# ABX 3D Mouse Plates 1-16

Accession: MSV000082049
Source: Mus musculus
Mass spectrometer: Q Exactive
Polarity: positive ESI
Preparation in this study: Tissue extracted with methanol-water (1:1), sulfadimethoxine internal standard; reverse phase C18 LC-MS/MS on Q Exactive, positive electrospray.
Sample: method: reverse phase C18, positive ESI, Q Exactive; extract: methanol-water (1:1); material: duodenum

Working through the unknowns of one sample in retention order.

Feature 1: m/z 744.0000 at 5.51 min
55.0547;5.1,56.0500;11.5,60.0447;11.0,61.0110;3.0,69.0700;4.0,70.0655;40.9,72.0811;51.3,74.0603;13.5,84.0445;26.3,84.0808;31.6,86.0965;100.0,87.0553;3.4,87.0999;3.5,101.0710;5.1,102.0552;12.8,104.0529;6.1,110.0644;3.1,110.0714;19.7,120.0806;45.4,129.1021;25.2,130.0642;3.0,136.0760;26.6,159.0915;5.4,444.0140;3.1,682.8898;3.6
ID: Low-mass fragments fit 159.0915 C10H11N2+, 136.0760 C8H10NO+, 129.1021 C6H13N2O+, 120.0806 C8H10N+, 110.0714 C5H8N3+, 102.0552 C4H8NO2+, 101.0710 C4H9N2O+, 86.0965 C5H12N+, 84.0808 C5H10N+, 84.0445 C4H6NO+, 74.0603 C3H8NO+, 72.0811 C4H10N+, 70.0655 C4H8N+, 60.0447 C2H6NO+, 56.0500 C3H6N+, 55.0547 C4H7+. Often a marker: 136.0760 (tyrosine immonium), 120.0806 (phenylalanine immonium), 110.0714 (histidine immonium); isomers are possible.

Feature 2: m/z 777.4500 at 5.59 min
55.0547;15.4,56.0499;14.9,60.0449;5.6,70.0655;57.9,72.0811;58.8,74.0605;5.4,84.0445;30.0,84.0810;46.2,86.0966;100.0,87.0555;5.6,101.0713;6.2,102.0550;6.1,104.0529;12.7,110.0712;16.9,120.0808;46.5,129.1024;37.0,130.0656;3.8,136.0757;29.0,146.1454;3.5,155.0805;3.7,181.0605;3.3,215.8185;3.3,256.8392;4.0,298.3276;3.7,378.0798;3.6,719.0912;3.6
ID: Low-mass fragments fit 136.0757 C8H10NO+, 129.1024 C6H13N2O+, 120.0808 C8H10N+, 110.0712 C5H8N3+, 102.0550 C4H8NO2+, 101.0713 C4H9N2O+, 87.0555 C3H7N2O+, 86.0966 C5H12N+, 84.0810 C5H10N+, 84.0445 C4H6NO+, 74.0605 C3H8NO+, 72.0811 C4H10N+, 70.0655 C4H8N+, 60.0449 C2H6NO+, 56.0499 C3H6N+, 55.0547 C4H7+. Often a marker: 136.0757 (tyrosine immonium), 120.0808 (phenylalanine immonium), 110.0712 (histidine immonium); isomers are possible.

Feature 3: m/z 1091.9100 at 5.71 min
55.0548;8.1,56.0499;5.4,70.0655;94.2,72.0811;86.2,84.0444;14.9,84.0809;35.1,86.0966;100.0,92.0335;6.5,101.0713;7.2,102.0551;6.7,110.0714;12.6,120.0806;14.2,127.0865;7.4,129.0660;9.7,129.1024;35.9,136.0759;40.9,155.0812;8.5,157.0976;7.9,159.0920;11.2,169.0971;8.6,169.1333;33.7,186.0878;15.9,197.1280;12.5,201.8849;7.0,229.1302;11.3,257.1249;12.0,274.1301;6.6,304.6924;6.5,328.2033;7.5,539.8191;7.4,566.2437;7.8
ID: Low-mass fragments fit 159.0920 C10H11N2+, 157.0976 C7H13N2O2+, 136.0759 C8H10NO+, 129.1024 C6H13N2O+, 129.0660 C5H9N2O2+, 127.0865 C6H11N2O+, 120.0806 C8H10N+, 110.0714 C5H8N3+, 102.0551 C4H8NO2+, 101.0713 C4H9N2O+, 86.0966 C5H12N+, 84.0809 C5H10N+, 84.0444 C4H6NO+, 72.0811 C4H10N+, 70.0655 C4H8N+, 56.0499 C3H6N+, 55.0548 C4H7+. Often a marker: 136.0759 (tyrosine immonium), 86.0966 (leucine or isoleucine immonium), 84.0809 (lysine or pipecolate immonium); isomers are possible.

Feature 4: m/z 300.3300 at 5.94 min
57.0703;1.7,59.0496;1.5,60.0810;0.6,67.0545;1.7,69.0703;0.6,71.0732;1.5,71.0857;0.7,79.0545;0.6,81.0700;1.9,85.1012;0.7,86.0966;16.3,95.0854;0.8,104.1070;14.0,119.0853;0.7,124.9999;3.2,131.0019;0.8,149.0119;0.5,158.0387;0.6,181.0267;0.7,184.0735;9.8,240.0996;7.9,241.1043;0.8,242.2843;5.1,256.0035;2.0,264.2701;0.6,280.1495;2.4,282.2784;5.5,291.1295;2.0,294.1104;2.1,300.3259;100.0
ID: Low-mass fragments fit 95.0854 C7H11+, 86.0966 C5H12N+, 81.0700 C6H9+, 67.0545 C5H7+, 59.0496 C3H7O+, 57.0703 C4H9+.

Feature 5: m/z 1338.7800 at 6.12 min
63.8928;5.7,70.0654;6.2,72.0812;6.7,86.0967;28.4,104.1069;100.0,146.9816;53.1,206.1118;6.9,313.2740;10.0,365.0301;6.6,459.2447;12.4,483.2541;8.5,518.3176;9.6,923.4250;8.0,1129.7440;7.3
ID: Low-mass fragments fit 104.1069 C5H14NO+, 86.0967 C5H12N+, 72.0812 C4H10N+, 70.0654 C4H8N+. Often a marker: 104.1069 (choline), 86.0967 (leucine or isoleucine immonium); isomers are possible.

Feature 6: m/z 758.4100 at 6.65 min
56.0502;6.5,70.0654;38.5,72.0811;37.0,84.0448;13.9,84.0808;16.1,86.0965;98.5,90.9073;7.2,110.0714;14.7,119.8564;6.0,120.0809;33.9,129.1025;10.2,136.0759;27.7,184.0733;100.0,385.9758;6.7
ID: Low-mass fragments fit 136.0759 C8H10NO+, 129.1025 C6H13N2O+, 120.0809 C8H10N+, 110.0714 C5H8N3+, 86.0965 C5H12N+, 84.0808 C5H10N+, 84.0448 C4H6NO+, 72.0811 C4H10N+, 70.0654 C4H8N+, 56.0502 C3H6N+. Often a marker: 136.0759 (tyrosine immonium), 120.0809 (phenylalanine immonium), 84.0808 (lysine or pipecolate immonium); isomers are possible.

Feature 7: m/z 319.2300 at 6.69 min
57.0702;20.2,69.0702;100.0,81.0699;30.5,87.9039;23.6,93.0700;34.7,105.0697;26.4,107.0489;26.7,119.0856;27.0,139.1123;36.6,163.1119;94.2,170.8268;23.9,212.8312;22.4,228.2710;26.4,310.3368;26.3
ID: Formula candidates: C17H35O3S+, score 0.84. The first would be C17H34O3S as [M+H]+. Assuming C17H35O3S+: assigned ions: 163.1119 C11H15O+, 139.1123 C9H15O+, 119.0856 C9H11+, 107.0489 C7H7O+, 105.0697 C8H9+, 93.0700 C7H9+, 81.0699 C6H9+, 69.0702 C5H9+, 57.0702 C4H9+.

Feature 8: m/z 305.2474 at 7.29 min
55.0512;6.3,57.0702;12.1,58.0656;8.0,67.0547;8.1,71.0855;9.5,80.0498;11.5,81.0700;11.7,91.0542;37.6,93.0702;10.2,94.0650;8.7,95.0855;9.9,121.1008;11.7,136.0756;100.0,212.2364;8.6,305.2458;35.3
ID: Ion formula probably C20H33O2+.

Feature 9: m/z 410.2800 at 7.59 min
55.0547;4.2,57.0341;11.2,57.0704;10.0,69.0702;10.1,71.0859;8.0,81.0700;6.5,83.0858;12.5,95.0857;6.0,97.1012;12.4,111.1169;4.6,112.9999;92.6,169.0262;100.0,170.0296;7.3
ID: Low-mass fragments fit 97.1012 C7H13+, 95.0857 C7H11+, 83.0858 C6H11+, 81.0700 C6H9+, 71.0859 C5H11+, 69.0702 C5H9+, 57.0704 C4H9+, 57.0341 C3H5O+.

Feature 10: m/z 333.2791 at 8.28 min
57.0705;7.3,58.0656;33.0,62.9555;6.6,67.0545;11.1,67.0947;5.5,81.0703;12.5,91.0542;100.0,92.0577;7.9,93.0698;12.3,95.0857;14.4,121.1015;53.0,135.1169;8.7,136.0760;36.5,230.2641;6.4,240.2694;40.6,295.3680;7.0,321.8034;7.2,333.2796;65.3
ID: Tentatively the lipid FA 22:4 (C22H36O2, [M+H]+). (p = 0.50).
Assigned peaks: m/z 333.2796 C22H37O2+ (precursor); m/z 135.1169 C10H15+; m/z 121.1015 C9H13+; m/z 95.0857 C7H11+; m/z 93.0698 C7H9+; m/z 91.0542 C7H7+; m/z 81.0703 C6H9+; m/z 67.0545 C5H7+; m/z 57.0705 C4H9+

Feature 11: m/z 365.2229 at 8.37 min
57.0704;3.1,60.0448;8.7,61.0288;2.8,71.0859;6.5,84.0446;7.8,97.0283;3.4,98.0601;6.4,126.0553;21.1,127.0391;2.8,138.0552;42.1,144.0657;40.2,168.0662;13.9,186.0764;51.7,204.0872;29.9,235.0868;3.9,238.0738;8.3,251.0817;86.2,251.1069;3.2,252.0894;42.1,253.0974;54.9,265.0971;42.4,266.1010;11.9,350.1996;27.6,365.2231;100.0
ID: Tentatively 1-(methylamino)-4-(octylamino)anthracene-9,10-dione, CCCCCCCCNc1ccc(NC)c2c1C(=O)c1ccccc1C2=O or a related isomer (C23H28N2O2, [M+H]+). Likely class: Anthracenes. (p = 0.50).
Assigned peaks: m/z 365.2231 C23H29N2O2+ (precursor); m/z 350.1996 C22H26N2O2+•; m/z 265.0971 C16H13N2O2+; m/z 253.0974 C15H13N2O2+; m/z 252.0894 C15H12N2O2+•; m/z 251.0817 C15H11N2O2+; m/z 235.0868 C15H11N2O+; m/z 138.0552 C7H8NO2+; m/z 126.0553 C6H8NO2+; m/z 98.0601 C5H8NO+; m/z 84.0446 C4H6NO+; m/z 71.0859 C5H11+; m/z 60.0448 C2H6NO+
Chance of each structure for C23H28N2O2 [M+H]+: 1-(methylamino)-4-(octylamino)anthracene-9,10-dione, CCCCCCCCNc1ccc(NC)c2c1C(=O)c1ccccc1C2=O (0.31); 1-(2-ethylhexylamino)-4-(methylamino)anthracene-9,10-dione, CCCCC(CC)CNc1ccc(NC)c2c1C(=O)c1ccccc1C2=O (0.26); not listed (0.43)

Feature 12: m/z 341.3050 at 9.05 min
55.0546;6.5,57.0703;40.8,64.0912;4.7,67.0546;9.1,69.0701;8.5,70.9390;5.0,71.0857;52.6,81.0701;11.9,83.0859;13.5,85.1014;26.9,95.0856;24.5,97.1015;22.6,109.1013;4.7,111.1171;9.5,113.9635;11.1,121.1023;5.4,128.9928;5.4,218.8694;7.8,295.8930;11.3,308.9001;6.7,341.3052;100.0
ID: Likely the lipid MG 18:0 (C21H42O4, [M+H-H2O]+). (p = 0.78).
Assigned peaks: m/z 341.3052 C21H41O3+ (precursor); m/z 121.1023 C9H13+; m/z 111.1171 C8H15+; m/z 109.1013 C8H13+; m/z 97.1015 C7H13+; m/z 95.0856 C7H11+; m/z 85.1014 C6H13+; m/z 83.0859 C6H11+; m/z 81.0701 C6H9+; m/z 71.0857 C5H11+; m/z 69.0701 C5H9+; m/z 67.0546 C5H7+; m/z 57.0703 C4H9+; m/z 55.0546 C4H7+
